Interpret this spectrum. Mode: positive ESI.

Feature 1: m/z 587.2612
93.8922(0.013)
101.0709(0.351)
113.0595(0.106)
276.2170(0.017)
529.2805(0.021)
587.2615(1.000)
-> Small ions: 113.0595 C6H9O2+, 101.0709 C4H9N2O+. RT = 6.5 min

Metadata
Species: Homo sapiens
Acquired on: Q Exactive
Extract: methanol-water (1:1)
Material: tooth powder
Clinical group: no disease reported
Method: C18 reverse phase, ESI positive, Q Exactive
Project: phase2 1000 teeth
Tags: Teeth, Stains
